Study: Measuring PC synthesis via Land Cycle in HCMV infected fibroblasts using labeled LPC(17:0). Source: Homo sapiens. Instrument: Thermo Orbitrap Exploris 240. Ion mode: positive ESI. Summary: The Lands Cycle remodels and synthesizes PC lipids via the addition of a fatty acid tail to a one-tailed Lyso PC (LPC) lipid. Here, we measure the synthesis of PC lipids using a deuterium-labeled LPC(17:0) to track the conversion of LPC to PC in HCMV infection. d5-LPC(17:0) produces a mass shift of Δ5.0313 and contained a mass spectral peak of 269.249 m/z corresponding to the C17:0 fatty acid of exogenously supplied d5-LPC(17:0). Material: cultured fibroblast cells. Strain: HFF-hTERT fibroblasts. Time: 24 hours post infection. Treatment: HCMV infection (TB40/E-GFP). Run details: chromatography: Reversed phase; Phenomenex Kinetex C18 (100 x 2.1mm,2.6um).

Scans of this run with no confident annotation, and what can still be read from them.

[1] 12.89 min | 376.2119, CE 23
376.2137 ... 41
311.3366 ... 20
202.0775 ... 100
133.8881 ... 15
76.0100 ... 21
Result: Best ion formula, uncertain: C21H30NO5+. (p = 0.60)

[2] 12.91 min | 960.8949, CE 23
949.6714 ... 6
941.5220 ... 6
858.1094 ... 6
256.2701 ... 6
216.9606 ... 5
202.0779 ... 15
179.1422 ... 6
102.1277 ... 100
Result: Best ion formula, uncertain: C61H118NO6+. Likely class: Glycerolipids. (p = 0.82).
Annotated peaks: 179.1422: C12H19O+

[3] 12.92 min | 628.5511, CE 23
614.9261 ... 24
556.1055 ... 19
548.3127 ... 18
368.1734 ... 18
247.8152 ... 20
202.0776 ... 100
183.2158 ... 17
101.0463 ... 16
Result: Best ion formula, uncertain: C37H74NO6+. Much of the strong signal is not assigned to this ion.

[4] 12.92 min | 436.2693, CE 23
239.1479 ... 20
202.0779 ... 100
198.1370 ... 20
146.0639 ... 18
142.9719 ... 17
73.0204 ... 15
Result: Best ion formula, uncertain: C24H38NO6+. This scan alone may not settle the call. (p = 0.83).
Annotated peaks: 239.1479: C10H23O6+

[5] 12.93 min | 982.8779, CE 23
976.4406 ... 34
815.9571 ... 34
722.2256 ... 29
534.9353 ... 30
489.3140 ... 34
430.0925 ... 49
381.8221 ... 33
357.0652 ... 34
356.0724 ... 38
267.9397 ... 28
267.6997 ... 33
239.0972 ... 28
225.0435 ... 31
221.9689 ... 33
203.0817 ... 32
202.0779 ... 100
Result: Ion formula C63H116NO6+; adduct and structure open. This scan alone may not settle the call. Much of the strong signal is not assigned to this ion.

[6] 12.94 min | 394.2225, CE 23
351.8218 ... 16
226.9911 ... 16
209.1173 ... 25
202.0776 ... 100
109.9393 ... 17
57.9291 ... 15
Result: Best ion formula, uncertain: C21H32NO6+. This scan alone may not settle the call. (p = 0.75).
Annotated peaks: 209.1173: C12H17O3+

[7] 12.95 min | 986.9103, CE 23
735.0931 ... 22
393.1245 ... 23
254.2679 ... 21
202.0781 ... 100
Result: C63H120NO6+; most likely C63H116O6 as [M+NH4]+. No structure assigned. (p = 0.82)

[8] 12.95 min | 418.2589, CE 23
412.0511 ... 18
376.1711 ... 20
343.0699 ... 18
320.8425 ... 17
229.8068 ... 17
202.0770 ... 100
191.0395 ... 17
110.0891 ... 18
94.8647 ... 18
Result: Best ion formula, uncertain: C24H36NO5+. Much of the strong signal is not assigned to this ion.

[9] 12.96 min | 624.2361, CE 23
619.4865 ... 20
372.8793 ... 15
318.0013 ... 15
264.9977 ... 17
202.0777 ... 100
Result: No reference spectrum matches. Formula candidates: C33H39NO9P+ (score 0.20, explains 68%); C34H39ClNO8+ (score 0.16, explains 68%).

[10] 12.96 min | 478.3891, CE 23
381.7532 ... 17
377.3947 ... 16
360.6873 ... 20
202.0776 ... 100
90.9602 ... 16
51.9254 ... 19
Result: Best ion formula, uncertain: C29H52NO4+. The spectrum may be mixed.

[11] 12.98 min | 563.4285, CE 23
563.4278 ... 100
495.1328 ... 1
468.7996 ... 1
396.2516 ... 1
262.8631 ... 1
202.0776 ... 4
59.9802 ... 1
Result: Ion formula C32H60NaO6+; adduct and structure open. Another ion of the same compound would help confirm this.

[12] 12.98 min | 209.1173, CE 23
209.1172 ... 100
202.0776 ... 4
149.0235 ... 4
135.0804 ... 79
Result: C12H17O3+; most likely C12H16O3 as [M+H]+. No structure assigned. (p = 0.80).
Annotated peaks: 135.0804: C9H11O+; 209.1172: C12H17O3+ (precursor)

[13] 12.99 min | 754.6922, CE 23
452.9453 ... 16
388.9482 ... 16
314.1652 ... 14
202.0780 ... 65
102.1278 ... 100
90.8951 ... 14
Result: Best ion formula, uncertain: C46H92NO6+.

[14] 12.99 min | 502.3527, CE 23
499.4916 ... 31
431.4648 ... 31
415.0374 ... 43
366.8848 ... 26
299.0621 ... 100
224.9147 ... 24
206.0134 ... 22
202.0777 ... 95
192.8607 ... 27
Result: Reads as siloxane background ion. This scan alone may not settle the call. (p = 0.93)

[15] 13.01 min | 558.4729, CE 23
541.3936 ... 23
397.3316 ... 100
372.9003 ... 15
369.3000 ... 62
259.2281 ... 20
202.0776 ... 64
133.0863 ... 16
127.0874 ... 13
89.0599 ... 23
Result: Best ion formula, uncertain: C32H64NO6+.
Annotated peaks: 369.3000: C22H41O4+; 397.3316: C24H45O4+

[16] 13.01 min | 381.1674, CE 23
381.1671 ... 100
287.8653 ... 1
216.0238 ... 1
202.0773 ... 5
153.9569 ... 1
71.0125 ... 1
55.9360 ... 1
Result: Best ion formula, uncertain: C21H26NaO5+. Another ion of the same compound would help confirm this. (p = 0.87).
Annotated peaks: 71.0125: C3H3O2+; 381.1671: C21H26NaO5+ (precursor)

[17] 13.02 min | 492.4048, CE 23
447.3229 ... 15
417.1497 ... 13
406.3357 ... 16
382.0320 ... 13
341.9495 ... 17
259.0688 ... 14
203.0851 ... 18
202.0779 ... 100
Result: Best ion formula, uncertain: C30H54NO4+. This scan alone may not settle the call.

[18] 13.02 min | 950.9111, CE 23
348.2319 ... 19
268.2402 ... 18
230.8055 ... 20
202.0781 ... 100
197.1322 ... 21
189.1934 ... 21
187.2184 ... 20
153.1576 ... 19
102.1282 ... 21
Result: Best ion formula, uncertain: C60H120NO6+.

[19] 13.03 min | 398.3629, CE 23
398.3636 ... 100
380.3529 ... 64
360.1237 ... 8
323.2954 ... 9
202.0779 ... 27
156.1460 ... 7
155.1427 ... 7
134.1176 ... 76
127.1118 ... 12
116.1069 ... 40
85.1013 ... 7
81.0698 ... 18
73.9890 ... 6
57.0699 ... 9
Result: A weak lead: FA 18:1 amide of diisopropanolamine, C24H47NO3, [M+H]+. (p = 0.59).
Annotated peaks: 57.0699: C4H9+; 81.0698: C6H9+; 85.1013: C6H13+; 116.1069: C6H14NO+; 127.1118: C8H15O+; 134.1176: C6H16NO2+; 155.1427: C10H19O+; 380.3529: C24H46NO2+; 398.3636: C24H48NO3+ (precursor)

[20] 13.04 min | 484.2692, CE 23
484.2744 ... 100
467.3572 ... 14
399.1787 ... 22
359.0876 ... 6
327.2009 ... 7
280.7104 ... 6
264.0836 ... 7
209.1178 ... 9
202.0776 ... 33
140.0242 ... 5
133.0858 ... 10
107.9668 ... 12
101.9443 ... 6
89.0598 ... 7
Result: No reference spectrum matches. Formula: undetermined.

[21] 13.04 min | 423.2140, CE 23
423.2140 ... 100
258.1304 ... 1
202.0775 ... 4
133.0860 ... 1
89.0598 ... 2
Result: Best ion formula, uncertain: C24H32NaO5+. Another ion of the same compound would help confirm this. (p = 0.72)

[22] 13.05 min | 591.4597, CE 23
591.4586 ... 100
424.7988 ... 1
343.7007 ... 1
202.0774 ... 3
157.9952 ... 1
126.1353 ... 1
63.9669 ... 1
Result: Ion formula C34H64NaO6+; adduct and structure open. Another ion of the same compound would help confirm this.
